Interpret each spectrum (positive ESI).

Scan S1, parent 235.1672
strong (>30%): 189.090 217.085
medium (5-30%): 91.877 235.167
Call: Ion formula C13H24NaO2+; adduct and structure open. Another ion of the same compound would help confirm this. Some main peaks are unassigned, so the spectrum may be mixed. tR 57.4 min.

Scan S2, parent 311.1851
strong (>30%): 209.117 [C12H17O3+ (loss of C5H10O2)] 237.111 [C13H17O4+ (loss of C4H10O)]
medium (5-30%): 57.071 [C4H9+] 255.122 [C13H19O5+ (loss of C4H8)]
weak (<5%): 83.050 91.878 111.044 153.054 [C8H9O3+ (loss of C9H18O2)] 181.049 210.185
Call: Likely formula C17H26O5 ([M+H]+, ion C17H27O5+). (p = 0.82). tR 57.4 min.

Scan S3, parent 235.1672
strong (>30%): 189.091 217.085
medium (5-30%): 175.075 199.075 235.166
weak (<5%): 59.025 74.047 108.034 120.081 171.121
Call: Ion formula C13H24NaO2+; adduct and structure open. Another ion of the same compound would help confirm this. Some main peaks are unassigned, so the spectrum may be mixed. tR 57.5 min.

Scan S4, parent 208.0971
strong (>30%): 120.081 [C8H10N+ (loss of C3H4O3)]
medium (5-30%): 162.091 [C10H12NO+ (loss of CH2O2)] 166.086 [C9H12NO2+ (loss of C2H2O)]
weak (<5%): 149.059 153.085
Call: Tentatively N-acetylphenylalanine, CC(=O)NC(Cc1ccccc1)C(=O)O (C11H13NO3, [M+H]+). Class: Carboxylic acids and derivatives. (p = 0.61). tR 57.5 min.
Possible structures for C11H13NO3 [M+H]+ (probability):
  N-acetylphenylalanine, CC(=O)NC(Cc1ccccc1)C(=O)O (0.61)
  not listed (0.39)

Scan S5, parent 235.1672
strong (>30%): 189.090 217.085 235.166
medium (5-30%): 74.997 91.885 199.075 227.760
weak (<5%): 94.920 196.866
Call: Ion formula C13H24NaO2+; adduct and structure open. Another ion of the same compound would help confirm this. Some main peaks are unassigned, so the spectrum may be mixed. tR 57.5 min.

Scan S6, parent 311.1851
strong (>30%): 209.116 [C12H17O3+ (loss of C5H10O2)] 237.111 [C13H17O4+ (loss of C4H10O)]
medium (5-30%): 57.071 [C4H9+] 153.054 [C8H9O3+ (loss of C9H18O2)] 255.121 [C13H19O5+ (loss of C4H8)]
weak (<5%): 83.050 [C5H7O+] 95.086 176.215 181.049 191.106 209.189 210.185 252.193
Call: Likely formula C17H26O5 ([M+H]+, ion C17H27O5+). A better scan would help confirm this. (p = 0.78). tR 57.5 min.

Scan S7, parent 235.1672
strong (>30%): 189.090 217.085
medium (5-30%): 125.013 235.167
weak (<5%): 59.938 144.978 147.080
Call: Ion formula C13H24NaO2+; adduct and structure open. Another ion of the same compound would help confirm this. Some main peaks are unassigned, so the spectrum may be mixed. tR 57.5 min.

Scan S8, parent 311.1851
strong (>30%): 209.116 [C12H17O3+ (loss of C5H10O2)] 237.111 [C13H17O4+ (loss of C4H10O)]
medium (5-30%): 57.071 153.054 [C8H9O3+ (loss of C9H18O2)] 181.049 [C9H9O4+ (loss of C8H18O)] 235.170 [C15H23O2+ (loss of C2H4O3)] 255.123 [C13H19O5+ (loss of C4H8)]
weak (<5%): 65.923 198.767 240.761 297.298
Call: Likely formula C17H26O5 ([M+H]+, ion C17H27O5+). (p = 0.82). tR 57.5 min.

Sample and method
Sample origin: Streptomyces coelicolor
Acquired on: Diones UltiMate 3000
Preparation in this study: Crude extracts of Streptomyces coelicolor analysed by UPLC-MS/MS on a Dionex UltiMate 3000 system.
Title: Streptomyces data August 2019
Repository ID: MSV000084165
